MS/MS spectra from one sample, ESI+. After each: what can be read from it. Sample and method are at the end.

{"spectrumId": "S1", "precursorMz": 246.2430, "mz_values": [70.0645, 88.0758, 102.0931, 106.0879, 202.2182, 228.2333, 229.2343, 246.2434], "intensity_values": [6, 17, 9, 29, 6, 28, 5, 100], "ion": ["C4H8N+", "C4H10NO+", "", "", "", "C14H30NO+ (H2O lost)", "", "precursor"]}
Result: The ion is C14H32NO2+. This scan alone may not settle the call. Eluted at 5.0 min.
Chance of each structure: Myristic acid, CCCCCCCCCCCCCC(=O)O as [M+NH4]+: 16% | 2-[decyl(2-hydroxyethyl)amino]ethanol, CCCCCCCCCCN(CCO)CCO as [M+H]+: 4% | other: 80%

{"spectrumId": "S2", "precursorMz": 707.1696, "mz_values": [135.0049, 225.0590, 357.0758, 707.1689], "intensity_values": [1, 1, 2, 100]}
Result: Likely siloxane background ion. This scan alone may not settle the call. Eluted at 10.0 min.

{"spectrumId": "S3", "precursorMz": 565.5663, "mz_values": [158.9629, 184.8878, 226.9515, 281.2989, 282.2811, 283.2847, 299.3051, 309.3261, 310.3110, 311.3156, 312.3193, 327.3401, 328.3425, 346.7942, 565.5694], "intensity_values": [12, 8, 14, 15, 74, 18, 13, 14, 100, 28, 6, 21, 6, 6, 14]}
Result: Tentative composition C36H73N2O2+. This spectrum alone may not be enough to confirm it. Eluted at 10.2 min.

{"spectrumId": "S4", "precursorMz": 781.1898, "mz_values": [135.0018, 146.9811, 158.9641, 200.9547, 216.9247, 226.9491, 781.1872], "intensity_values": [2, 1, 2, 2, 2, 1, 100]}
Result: Likely siloxane background ion. This scan alone may not settle the call. Eluted at 10.5 min.

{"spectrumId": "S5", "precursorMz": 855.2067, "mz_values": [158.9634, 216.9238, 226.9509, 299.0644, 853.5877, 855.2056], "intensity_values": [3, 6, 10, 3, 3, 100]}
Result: Likely siloxane background ion. This scan alone may not settle the call. Eluted at 10.9 min.

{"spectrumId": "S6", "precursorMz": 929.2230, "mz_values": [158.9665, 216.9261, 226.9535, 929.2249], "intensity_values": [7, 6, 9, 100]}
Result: Likely siloxane background ion. This scan alone may not settle the call. Eluted at 11.4 min.

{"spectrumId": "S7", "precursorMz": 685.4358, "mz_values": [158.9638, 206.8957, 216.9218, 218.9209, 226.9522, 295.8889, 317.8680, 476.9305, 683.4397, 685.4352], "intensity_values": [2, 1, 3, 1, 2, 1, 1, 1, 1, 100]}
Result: The ion is C42H63NaO4P+. Another ion of the same compound would help confirm this. Eluted at 11.7 min.

{"spectrumId": "S8", "precursorMz": 537.5361, "mz_values": [281.2962, 282.2793, 283.2827, 299.3060, 537.5323], "intensity_values": [14, 100, 21, 19, 3], "ion": ["C18H37N2+", "C18H36NO+", "", "C18H39N2O+", "precursor"]}
Result: Tentatively N-[2-(hexadecanoylamino)ethyl]hexadecanamide, CCCCCCCCCCCCCCCC(=O)NCCNC(=O)CCCCCCCCCCCCCCC or a related isomer (C34H68N2O2, [M+H]+). Eluted at 12.0 min.
Chance of each structure for C34H68N2O2 [M+H]+: N-[2-(hexadecanoylamino)ethyl]hexadecanamide, CCCCCCCCCCCCCCCC(=O)NCCNC(=O)CCCCCCCCCCCCCCC: 68% | other: 32%

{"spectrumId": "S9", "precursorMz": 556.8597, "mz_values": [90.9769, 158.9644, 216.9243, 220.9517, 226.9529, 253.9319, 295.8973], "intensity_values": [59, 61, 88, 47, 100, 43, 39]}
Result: Likely inorganic or metal-containing ion. Eluted at 12.2 min.

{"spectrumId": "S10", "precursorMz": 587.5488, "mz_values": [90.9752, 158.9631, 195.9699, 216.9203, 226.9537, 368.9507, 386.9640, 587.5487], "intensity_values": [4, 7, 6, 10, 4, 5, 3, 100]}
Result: The ion is C36H72N2NaO2+. Another ion of the same compound would help confirm this. Eluted at 13.0 min.

{"spectrumId": "S11", "precursorMz": 565.5669, "mz_values": [90.9781, 158.9658, 226.9486, 281.2936, 282.2801, 283.2826, 299.3057, 300.3056, 309.3262, 310.3108, 311.3158, 327.3376, 328.3382, 565.5682], "intensity_values": [6, 8, 6, 17, 89, 19, 23, 4, 11, 100, 21, 26, 4, 8], "ion": ["", "", "", "C18H37N2+", "C18H36NO+", "", "C18H39N2O+", "", "C20H41N2+", "C20H40NO+", "", "C20H43N2O+", "", "precursor"]}
Result: Tentatively N-[2-(hexadecanoylamino)ethyl]octadecanamide, CCCCCCCCCCCCCCCCCC(=O)NCCNC(=O)CCCCCCCCCCCCCCC or a related isomer (C36H72N2O2, [M+H]+). Eluted at 13.1 min.
Chance of each structure for C36H72N2O2 [M+H]+: N-[2-(hexadecanoylamino)ethyl]octadecanamide, CCCCCCCCCCCCCCCCCC(=O)NCCNC(=O)CCCCCCCCCCCCCCC: 56% | other: 44%

{"spectrumId": "S12", "precursorMz": 247.1664, "mz_values": [83.0601, 107.0611, 124.0870, 125.0891, 148.0867, 165.1130], "intensity_values": [3, 9, 100, 4, 30, 10], "ion": ["", "C6H7N2+", "C6H10N3+", "", "C8H10N3+ (C4H9N3 lost)", "C8H13N4+ (C4H6N2 lost)"]}
Result: Tentative composition C12H19N6+. Eluted at 13.1 min.

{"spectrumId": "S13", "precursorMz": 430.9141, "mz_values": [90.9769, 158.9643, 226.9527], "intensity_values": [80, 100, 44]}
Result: Probably not a sample metabolite as such: salt cluster ion, C6H6O12Na7+. Eluted at 13.2 min.

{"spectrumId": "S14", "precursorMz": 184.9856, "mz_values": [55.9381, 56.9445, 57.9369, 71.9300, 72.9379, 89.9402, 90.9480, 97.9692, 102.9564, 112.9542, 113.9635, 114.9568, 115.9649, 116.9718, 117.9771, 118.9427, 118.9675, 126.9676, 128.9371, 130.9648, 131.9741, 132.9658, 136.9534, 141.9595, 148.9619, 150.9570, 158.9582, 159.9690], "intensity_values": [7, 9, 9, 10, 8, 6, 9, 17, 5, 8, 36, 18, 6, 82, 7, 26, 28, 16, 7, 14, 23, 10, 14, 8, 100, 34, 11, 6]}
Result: Likely inorganic or metal-containing ion. Eluted at 13.3 min.

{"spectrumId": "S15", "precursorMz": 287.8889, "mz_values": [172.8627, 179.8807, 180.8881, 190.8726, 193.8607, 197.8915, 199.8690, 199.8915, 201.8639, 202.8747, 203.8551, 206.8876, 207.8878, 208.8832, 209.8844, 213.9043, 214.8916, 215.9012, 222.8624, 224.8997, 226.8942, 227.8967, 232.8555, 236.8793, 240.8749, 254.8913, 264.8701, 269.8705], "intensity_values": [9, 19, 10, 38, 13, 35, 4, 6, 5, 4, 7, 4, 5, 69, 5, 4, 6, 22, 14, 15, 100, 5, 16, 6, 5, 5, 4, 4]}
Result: Likely inorganic or metal-containing ion. Eluted at 13.3 min.

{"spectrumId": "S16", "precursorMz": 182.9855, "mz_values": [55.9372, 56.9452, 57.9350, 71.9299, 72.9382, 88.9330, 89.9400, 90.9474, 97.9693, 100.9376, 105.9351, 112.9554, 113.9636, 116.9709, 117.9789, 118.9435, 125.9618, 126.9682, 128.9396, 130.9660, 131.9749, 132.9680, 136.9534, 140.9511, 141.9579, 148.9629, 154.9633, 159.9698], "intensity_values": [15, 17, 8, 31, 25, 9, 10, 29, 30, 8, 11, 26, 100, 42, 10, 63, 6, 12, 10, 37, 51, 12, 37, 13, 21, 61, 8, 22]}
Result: Likely inorganic or metal-containing ion. Eluted at 13.3 min.

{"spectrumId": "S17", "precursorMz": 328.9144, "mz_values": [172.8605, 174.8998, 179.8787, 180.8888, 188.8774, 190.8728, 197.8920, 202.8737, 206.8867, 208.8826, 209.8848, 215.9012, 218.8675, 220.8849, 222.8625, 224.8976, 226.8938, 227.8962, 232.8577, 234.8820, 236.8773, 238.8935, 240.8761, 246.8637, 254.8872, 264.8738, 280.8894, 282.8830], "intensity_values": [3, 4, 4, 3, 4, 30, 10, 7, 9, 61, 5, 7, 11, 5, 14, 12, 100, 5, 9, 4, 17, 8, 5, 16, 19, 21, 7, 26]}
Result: Likely inorganic or metal-containing ion. Eluted at 13.4 min.

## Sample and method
Mass spectrometer: maXis
Method: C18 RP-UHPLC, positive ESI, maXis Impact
Run type: blank
Title: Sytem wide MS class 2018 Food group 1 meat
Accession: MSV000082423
